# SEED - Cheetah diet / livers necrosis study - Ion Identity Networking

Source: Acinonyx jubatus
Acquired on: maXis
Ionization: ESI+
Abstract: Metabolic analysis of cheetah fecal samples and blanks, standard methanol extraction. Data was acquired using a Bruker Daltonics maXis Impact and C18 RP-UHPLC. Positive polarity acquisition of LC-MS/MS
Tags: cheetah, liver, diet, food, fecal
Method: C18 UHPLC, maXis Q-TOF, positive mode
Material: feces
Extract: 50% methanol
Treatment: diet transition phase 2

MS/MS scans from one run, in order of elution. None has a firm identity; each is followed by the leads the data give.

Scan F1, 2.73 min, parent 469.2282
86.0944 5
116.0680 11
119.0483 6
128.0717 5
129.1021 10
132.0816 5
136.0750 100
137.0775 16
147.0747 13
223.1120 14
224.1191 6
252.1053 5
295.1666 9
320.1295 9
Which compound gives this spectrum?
Likely formula C21H32N4O8 ([M+H]+, ion C21H33N4O8+). Class: Polypeptides. This scan alone may not settle the call. Confidence 0.84.

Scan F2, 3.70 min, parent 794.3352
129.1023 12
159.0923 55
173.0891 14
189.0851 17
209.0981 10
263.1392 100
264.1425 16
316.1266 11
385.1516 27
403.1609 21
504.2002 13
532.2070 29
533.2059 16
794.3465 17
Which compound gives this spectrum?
Low-mass fragments fit 159.0923 C10H11N2+, 129.1023 C6H13N2O+. Possible markers: 159.0923 (tryptophan immonium).

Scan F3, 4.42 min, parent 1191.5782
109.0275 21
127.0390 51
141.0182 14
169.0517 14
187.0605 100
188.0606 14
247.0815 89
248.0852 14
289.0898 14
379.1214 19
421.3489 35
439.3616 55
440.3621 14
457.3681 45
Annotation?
The ion is C57H91O26+. This scan alone may not settle the call. Confidence 0.94.

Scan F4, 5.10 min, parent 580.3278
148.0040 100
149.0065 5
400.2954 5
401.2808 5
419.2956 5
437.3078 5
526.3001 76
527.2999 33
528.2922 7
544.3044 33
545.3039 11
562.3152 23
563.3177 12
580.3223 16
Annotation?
Likely formula C29H51NO7S ([M+Na]+, ion C29H51NNaO7S+).

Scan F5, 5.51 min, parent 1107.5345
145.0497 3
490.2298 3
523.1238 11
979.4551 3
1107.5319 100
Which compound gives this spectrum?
Ion formula probably C54H84NaO22+.

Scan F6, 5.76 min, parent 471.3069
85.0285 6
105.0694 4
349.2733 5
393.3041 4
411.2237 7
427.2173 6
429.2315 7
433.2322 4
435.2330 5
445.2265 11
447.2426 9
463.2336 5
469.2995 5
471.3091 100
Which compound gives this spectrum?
Ion formula probably C27H44NaO5+. This ion alone may not settle the call.

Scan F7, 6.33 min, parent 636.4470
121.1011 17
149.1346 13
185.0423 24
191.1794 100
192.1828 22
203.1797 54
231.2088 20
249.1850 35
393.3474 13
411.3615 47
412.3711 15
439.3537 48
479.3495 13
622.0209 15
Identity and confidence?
Ion formula probably C36H62NO8+. This ion alone may not settle the call. Confidence 0.74.
